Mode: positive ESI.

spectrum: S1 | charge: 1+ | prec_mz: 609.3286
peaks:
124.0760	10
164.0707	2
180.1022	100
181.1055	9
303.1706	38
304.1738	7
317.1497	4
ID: Best ion formula, uncertain: C33H45N4O7+. Likely class: Tetrapyrroles and derivatives. RT 220 s.
Peak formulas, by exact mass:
- 124.0760 C7H10NO+
- 180.1022 C10H14NO2+
- 303.1706 C17H23N2O3+
- 317.1497 C17H21N2O4+

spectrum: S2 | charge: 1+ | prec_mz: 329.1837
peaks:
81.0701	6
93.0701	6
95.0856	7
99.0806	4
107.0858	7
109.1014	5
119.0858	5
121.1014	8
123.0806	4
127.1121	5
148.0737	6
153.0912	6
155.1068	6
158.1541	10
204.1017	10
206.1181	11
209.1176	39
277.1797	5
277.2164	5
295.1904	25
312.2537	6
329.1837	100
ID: Best ion formula, uncertain: C17H26N2NaO3+. Another ion of the same compound would help confirm this. RT 221 s.
Peak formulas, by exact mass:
- 81.0701 C6H9+
- 93.0701 C7H9+
- 95.0856 C7H11+
- 99.0806 C6H11O+
- 107.0858 C8H11+
- 109.1014 C8H13+
- 119.0858 C9H11+
- 121.1014 C9H13+
- 123.0806 C8H11O+
- 127.1121 C8H15O+
- 148.0737 C7H11NNaO+
- 153.0912 C9H13O2+
- 155.1068 C9H15O2+
- 158.1541 C9H20NO+
- 204.1017 C12H14NO2+
- 206.1181 C12H16NO2+
- 209.1176 C12H17O3+
- 277.1797 C17H25O3+ loss of HN2Na
- 329.1837 C17H26N2NaO3+ precursor

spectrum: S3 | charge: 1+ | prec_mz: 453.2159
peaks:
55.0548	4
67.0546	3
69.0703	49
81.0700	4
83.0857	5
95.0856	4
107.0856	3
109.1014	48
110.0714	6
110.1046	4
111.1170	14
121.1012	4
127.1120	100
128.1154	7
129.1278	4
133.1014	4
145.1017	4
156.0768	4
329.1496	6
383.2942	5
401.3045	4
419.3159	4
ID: Best ion formula, uncertain: C20H37O9S+. Another ion of the same compound would help confirm this. RT 221 s.
Peak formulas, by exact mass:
- 55.0548 C4H7+
- 69.0703 C5H9+
- 83.0857 C6H11+
- 109.1014 C8H13+
- 111.1170 C8H15+
- 127.1120 C8H15O+
- 145.1017 C11H13+

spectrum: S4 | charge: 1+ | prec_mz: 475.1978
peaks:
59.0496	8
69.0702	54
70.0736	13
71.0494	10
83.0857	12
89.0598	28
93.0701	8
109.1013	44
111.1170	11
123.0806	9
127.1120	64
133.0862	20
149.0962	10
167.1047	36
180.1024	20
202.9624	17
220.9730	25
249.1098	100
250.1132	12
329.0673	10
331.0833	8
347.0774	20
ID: Best ion formula, uncertain: C20H36NaO9S+. RT 222 s.
Peak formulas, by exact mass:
- 59.0496 C3H7O+
- 69.0702 C5H9+
- 71.0494 C4H7O+
- 83.0857 C6H11+
- 89.0598 C4H9O2+
- 93.0701 C7H9+
- 109.1013 C8H13+
- 111.1170 C8H15+
- 123.0806 C8H11O+
- 127.1120 C8H15O+
- 133.0862 C6H13O3+
- 149.0962 C10H13O+
- 167.1047 C8H16NaO2+
- 202.9624 C4H4NaO6S+
- 220.9730 C4H6NaO7S+
- 249.1098 C12H18NaO4+
- 329.0673 C12H18NaO7S+
- 331.0833 C12H20NaO7S+
- 347.0774 C12H20NaO8S+

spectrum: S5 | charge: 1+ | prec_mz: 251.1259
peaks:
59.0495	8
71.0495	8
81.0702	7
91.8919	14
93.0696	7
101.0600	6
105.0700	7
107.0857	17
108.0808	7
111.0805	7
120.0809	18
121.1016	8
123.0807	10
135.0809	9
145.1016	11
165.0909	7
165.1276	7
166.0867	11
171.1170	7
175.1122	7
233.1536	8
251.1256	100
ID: Fragments with one fitting formula: 165.1276 C11H17O+, 123.0807 C8H11O+, 121.1016 C9H13+, 120.0809 C8H10N+, 111.0805 C7H11O+, 108.0808 C7H10N+, 107.0857 C8H11+, 101.0600 C5H9O2+, 93.0696 C7H9+, 81.0702 C6H9+, 71.0495 C4H7O+, 59.0495 C3H7O+. Commonly read as 120.0809 (phenylalanine immonium), though other structures fit. RT 222 s.

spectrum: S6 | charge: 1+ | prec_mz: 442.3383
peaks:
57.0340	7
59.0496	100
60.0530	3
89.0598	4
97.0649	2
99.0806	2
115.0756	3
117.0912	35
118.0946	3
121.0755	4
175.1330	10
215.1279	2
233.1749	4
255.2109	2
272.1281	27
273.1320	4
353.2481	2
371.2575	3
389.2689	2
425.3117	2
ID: [M+NH4]+ of C21H44O8, probably PPG (7), CC(O)COC(C)COC(C)COC(C)COC(C)COC(C)COC(C)CO. Likely class: Organooxygen compounds. RT 223 s.
Structure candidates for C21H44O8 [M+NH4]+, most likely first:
- PPG (7), CC(O)COC(C)COC(C)COC(C)COC(C)COC(C)COC(C)CO 0.82
- CC(O)COCC(C)OCC(C)OCC(C)OCC(C)OCC(C)OCC(C)O 0.03
- not listed 0.15
Peak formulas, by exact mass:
- 57.0340 C3H5O+
- 59.0496 C3H7O+
- 117.0912 C6H13O2+
- 175.1330 C9H19O3+

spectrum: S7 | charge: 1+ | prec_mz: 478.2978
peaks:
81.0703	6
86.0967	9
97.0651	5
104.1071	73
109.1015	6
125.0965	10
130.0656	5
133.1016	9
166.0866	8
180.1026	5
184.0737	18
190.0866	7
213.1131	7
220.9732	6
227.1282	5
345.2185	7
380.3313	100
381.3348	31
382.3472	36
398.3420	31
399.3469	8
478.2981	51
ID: Best ion formula, uncertain: C27H44NO4S+. This scan alone may not settle the call. RT 223 s.
Peak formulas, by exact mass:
- 81.0703 C6H9+
- 86.0967 C5H12N+
- 97.0651 C6H9O+
- 104.1071 C5H14NO+
- 109.1015 C8H13+
- 125.0965 C8H13O+
- 130.0656 C9H8N+
- 133.1016 C10H13+
- 166.0866 C9H12NO2+
- 180.1026 C10H14NO2+
- 184.0737 C9H12O4+•
- 190.0866 C11H12NO2+
- 213.1131 C11H17O4+
- 227.1282 C12H19O4+
- 380.3313 C27H42N+ loss of H2O4S
- 382.3472 C27H44N+ loss of O4S
- 398.3420 C27H44NO+ loss of SO3
- 478.2981 C27H44NO4S+ precursor

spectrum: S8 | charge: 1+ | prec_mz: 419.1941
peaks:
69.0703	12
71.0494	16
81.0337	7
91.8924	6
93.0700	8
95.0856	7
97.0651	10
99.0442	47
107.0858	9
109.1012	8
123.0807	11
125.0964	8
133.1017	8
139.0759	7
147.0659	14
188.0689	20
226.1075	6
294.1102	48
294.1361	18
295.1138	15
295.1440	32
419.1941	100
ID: Best ion formula, uncertain: C23H28N2NaO4+. Another ion of the same compound would help confirm this. RT 224 s.
Peak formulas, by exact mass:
- 69.0703 C5H9+
- 71.0494 C4H7O+
- 81.0337 C5H5O+
- 93.0700 C7H9+
- 95.0856 C7H11+
- 97.0651 C6H9O+
- 99.0442 C5H7O2+
- 107.0858 C8H11+
- 109.1012 C8H13+
- 123.0807 C8H11O+
- 125.0964 C8H13O+
- 133.1017 C10H13+
- 139.0759 C8H11O2+
- 147.0659 C6H11O4+
- 188.0689 C9H11NNaO2+
- 226.1075 C11H16NO4+
- 294.1102 C16H17NNaO3+
- 294.1361 C18H18N2O2+•
- 295.1440 C18H19N2O2+
- 419.1941 C23H28N2NaO4+ precursor

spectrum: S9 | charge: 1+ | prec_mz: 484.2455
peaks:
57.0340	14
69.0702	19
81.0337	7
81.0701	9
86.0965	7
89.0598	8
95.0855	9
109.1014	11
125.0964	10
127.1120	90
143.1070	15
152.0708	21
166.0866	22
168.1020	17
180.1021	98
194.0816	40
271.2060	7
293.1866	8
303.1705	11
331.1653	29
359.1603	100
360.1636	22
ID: Best ion formula, uncertain: C26H34N3O6+. This scan alone may not settle the call. RT 224 s.
Peak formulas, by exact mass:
- 57.0340 C3H5O+
- 69.0702 C5H9+
- 81.0337 C5H5O+
- 81.0701 C6H9+
- 86.0965 C5H12N+
- 95.0855 C7H11+
- 109.1014 C8H13+
- 125.0964 C8H13O+
- 127.1120 C8H15O+
- 143.1070 C8H15O2+
- 152.0708 C8H10NO2+
- 166.0866 C9H12NO2+
- 168.1020 C9H14NO2+
- 180.1021 C10H14NO2+
- 194.0816 C10H12NO3+
- 271.2060 C19H27O+
- 293.1866 C16H25N2O3+
- 303.1705 C17H23N2O3+
- 331.1653 C18H23N2O4+
- 359.1603 C19H23N2O5+

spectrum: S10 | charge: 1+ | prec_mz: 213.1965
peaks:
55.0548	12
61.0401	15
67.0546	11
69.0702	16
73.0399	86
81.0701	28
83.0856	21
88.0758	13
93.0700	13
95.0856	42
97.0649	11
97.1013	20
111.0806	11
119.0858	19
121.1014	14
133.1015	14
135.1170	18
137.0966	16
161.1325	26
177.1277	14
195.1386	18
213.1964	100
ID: Likely formula C12H24N2O ([M+H]+, ion C12H25N2O+). RT 225 s.
Structure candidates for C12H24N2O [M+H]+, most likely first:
- C=CCCCCCCCCCNC(N)=O (in silico) 0.20
- not listed 0.80
Peak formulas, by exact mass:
- 55.0548 C4H7+
- 67.0546 C5H7+
- 69.0702 C5H9+
- 73.0399 C2H5N2O+
- 81.0701 C6H9+
- 83.0856 C6H11+
- 88.0758 C4H10NO+
- 93.0700 C7H9+
- 95.0856 C7H11+
- 97.0649 C6H9O+
- 97.1013 C7H13+
- 111.0806 C7H11O+
- 121.1014 C9H13+ loss of C3H12N2O
- 135.1170 C10H15+ loss of C2H10N2O
- 213.1964 C12H25N2O+ precursor

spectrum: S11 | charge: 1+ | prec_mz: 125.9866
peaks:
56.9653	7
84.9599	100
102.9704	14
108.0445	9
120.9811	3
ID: Reads as calcium adduct ion (CaC3H4NO2+). RT 226 s.

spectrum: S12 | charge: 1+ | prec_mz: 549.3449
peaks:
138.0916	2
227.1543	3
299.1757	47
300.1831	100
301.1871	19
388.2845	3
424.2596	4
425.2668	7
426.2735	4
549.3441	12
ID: Likely formula C32H44N4O4 ([M+H]+, ion C32H45N4O4+). This scan alone may not settle the call. RT 226 s.
Peak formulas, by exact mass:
- 299.1757 C18H23N2O2+
- 300.1831 C18H24N2O2+•
- 424.2596 C25H34N3O3+
- 549.3441 C32H45N4O4+ precursor

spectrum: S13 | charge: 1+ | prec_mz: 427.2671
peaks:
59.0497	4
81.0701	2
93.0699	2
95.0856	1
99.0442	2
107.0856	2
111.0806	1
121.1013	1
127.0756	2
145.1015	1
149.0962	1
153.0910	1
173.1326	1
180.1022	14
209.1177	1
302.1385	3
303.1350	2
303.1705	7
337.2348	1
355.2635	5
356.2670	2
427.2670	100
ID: Composition C21H40NaO7+; not identified further. Another ion of the same compound would help confirm this. RT 227 s.

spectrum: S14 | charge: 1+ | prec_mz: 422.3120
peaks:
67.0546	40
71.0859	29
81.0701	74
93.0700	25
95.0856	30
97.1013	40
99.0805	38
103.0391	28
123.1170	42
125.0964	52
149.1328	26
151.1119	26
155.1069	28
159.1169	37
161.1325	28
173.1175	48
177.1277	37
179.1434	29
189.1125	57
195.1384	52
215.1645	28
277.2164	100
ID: Probably MG 18:1;O3, C21H40O7, as [M+NH4]+. RT 227 s.
Peak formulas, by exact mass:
- 67.0546 C5H7+
- 71.0859 C5H11+
- 81.0701 C6H9+
- 93.0700 C7H9+
- 95.0856 C7H11+
- 97.1013 C7H13+
- 99.0805 C6H11O+
- 103.0391 C4H7O3+
- 123.1170 C9H15+
- 125.0964 C8H13O+
- 149.1328 C11H17+
- 151.1119 C10H15O+
- 155.1069 C9H15O2+
- 159.1169 C12H15+
- 161.1325 C12H17+
- 173.1175 C9H17O3+
- 177.1277 C12H17O+
- 179.1434 C12H19O+
- 189.1125 C9H17O4+
- 195.1384 C12H19O2+
- 215.1645 C12H23O3+
- 277.2164 C18H29O2+

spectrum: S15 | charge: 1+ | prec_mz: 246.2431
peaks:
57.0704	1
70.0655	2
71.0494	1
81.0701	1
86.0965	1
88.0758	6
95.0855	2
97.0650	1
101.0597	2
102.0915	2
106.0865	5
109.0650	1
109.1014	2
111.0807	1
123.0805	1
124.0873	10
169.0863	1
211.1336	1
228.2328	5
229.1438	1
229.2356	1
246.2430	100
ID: Composition C14H32NO2+; not identified further. Likely class: Fatty Acyls. RT 227 s.
Peak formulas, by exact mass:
- 57.0704 C4H9+
- 71.0494 C4H7O+
- 81.0701 C6H9+
- 95.0855 C7H11+
- 97.0650 C6H9O+
- 101.0597 C5H9O2+
- 109.1014 C8H13+
- 111.0807 C7H11O+
- 228.2328 C14H30NO+ loss of H2O
- 246.2430 C14H32NO2+ precursor

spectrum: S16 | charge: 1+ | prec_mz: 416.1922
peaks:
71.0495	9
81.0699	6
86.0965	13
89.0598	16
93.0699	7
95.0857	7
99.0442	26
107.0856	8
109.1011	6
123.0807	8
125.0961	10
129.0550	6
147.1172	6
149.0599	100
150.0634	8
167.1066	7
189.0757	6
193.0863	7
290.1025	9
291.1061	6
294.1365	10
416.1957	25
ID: Likely formula C19H26O9 ([M+NH4]+, ion C19H30NO9+). Likely class: Benzene and substituted derivatives. RT 228 s.
Structure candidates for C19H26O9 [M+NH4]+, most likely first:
- O=C(CCC(=O)OCCOCCOC(=O)c1ccccc1)OCCOCCO (in silico) 0.11
- not listed 0.89
Peak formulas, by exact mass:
- 71.0495 C4H7O+
- 81.0699 C6H9+
- 89.0598 C4H9O2+
- 93.0699 C7H9+
- 95.0857 C7H11+
- 99.0442 C5H7O2+
- 107.0856 C8H11+
- 109.1011 C8H13+
- 123.0807 C8H11O+
- 125.0961 C8H13O+
- 129.0550 C6H9O3+
- 147.1172 C11H15+
- 149.0599 C9H9O2+
- 167.1066 C10H15O2+
- 189.0757 C8H13O5+
- 193.0863 C11H13O3+
- 416.1957 C19H30NO9+ precursor

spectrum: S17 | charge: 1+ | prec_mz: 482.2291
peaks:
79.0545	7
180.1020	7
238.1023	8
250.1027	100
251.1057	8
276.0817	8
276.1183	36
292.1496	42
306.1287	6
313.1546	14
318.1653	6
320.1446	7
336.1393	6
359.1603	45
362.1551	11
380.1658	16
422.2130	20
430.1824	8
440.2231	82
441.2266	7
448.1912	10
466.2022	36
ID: Best ion formula, uncertain: C26H32N3O6+. This scan alone may not settle the call. RT 228 s.

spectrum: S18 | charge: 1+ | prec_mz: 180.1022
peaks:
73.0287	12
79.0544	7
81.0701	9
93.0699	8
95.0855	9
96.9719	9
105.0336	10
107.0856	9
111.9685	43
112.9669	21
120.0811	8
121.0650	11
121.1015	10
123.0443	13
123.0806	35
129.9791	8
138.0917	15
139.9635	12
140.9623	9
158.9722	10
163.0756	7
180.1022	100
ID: Composition C10H14NO2+; not identified further. RT 229 s.
Peak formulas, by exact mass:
- 73.0287 C3H5O2+
- 79.0544 C6H7+
- 81.0701 C6H9+ loss of C4H5NO2
- 93.0699 C7H9+ loss of C3H5NO2
- 95.0855 C7H11+ loss of C3H3NO2
- 105.0336 C7H5O+ loss of C3H9NO
- 107.0856 C8H11+ loss of C2H3NO2
- 120.0811 C8H10N+ loss of C2H4O2
- 121.0650 C8H9O+ loss of C2H5NO
- 121.1015 C9H13+ loss of CHNO2
- 123.0443 C7H7O2+ loss of C3H7N
- 123.0806 C8H11O+ loss of C2H3NO
- 138.0917 C8H12NO+ loss of C2H2O
- 163.0756 C10H11O2+ loss of NH3
- 180.1022 C10H14NO2+ precursor

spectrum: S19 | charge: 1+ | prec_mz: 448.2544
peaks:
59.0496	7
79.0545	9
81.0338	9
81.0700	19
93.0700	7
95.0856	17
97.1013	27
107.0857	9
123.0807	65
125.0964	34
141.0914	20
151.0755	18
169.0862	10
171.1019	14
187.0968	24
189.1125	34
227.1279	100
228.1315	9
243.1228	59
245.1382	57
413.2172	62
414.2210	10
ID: Best ion formula, uncertain: C21H38NO9+. RT 230 s.
Peak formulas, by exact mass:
- 59.0496 C3H7O+
- 79.0545 C6H7+
- 81.0338 C5H5O+
- 81.0700 C6H9+
- 93.0700 C7H9+
- 95.0856 C7H11+
- 97.1013 C7H13+
- 107.0857 C8H11+
- 123.0807 C8H11O+
- 125.0964 C8H13O+
- 141.0914 C8H13O2+
- 151.0755 C9H11O2+
- 169.0862 C9H13O3+
- 171.1019 C9H15O3+
- 187.0968 C9H15O4+
- 189.1125 C9H17O4+
- 227.1279 C12H19O4+
- 243.1228 C12H19O5+
- 245.1382 C12H21O5+
- 413.2172 C21H33O8+ loss of H2O + NH3

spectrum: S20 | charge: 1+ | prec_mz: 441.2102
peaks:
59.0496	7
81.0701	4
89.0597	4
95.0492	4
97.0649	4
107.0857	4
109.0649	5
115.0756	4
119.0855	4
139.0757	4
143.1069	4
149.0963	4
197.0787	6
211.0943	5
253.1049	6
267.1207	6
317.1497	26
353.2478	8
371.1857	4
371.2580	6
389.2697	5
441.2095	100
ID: Likely formula C20H34O9 ([M+Na]+, ion C20H34NaO9+). This scan alone may not settle the call. RT 230 s.
Peak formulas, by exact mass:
- 59.0496 C3H7O+
- 81.0701 C6H9+
- 89.0597 C4H9O2+
- 95.0492 C6H7O+
- 97.0649 C6H9O+
- 107.0857 C8H11+
- 109.0649 C7H9O+
- 115.0756 C6H11O2+
- 119.0855 C9H11+
- 139.0757 C8H11O2+
- 143.1069 C8H15O2+
- 149.0963 C10H13O+
- 197.0787 C8H14NaO4+
- 211.0943 C9H16NaO4+
- 253.1049 C11H18NaO5+
- 267.1207 C12H20NaO5+
- 441.2095 C20H34NaO9+ precursor

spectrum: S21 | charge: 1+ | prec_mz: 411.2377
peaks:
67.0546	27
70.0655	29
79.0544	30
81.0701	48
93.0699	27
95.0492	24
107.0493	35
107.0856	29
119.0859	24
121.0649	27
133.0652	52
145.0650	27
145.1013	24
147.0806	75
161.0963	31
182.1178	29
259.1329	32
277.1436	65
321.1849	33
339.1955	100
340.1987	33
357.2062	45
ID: Precursor loses 3 H2O to 357.2062. Fragments with one fitting formula: 145.1013 C11H13+, 121.0649 C8H9O+, 119.0859 C9H11+, 107.0856 C8H11+, 107.0493 C7H7O+, 95.0492 C6H7O+, 93.0699 C7H9+, 81.0701 C6H9+, 79.0544 C6H7+, 70.0655 C4H8N+, 67.0546 C5H7+. Commonly read as 70.0655 (proline immonium), though other structures fit. RT 231 s.

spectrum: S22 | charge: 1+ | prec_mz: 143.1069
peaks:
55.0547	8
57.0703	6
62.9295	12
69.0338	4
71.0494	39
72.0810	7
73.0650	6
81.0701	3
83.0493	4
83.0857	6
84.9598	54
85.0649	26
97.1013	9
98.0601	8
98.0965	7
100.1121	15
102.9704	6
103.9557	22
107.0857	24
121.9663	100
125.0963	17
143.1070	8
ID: Composition C8H15O2+; not identified further. Some main peaks are unassigned, so the spectrum may be mixed. RT 231 s.

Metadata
Sample origin: Homo sapiens
Acquired on: Q Exactive
Study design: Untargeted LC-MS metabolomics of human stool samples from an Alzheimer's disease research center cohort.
Material: stool
Data set: U19 Stanford ADRC Samples
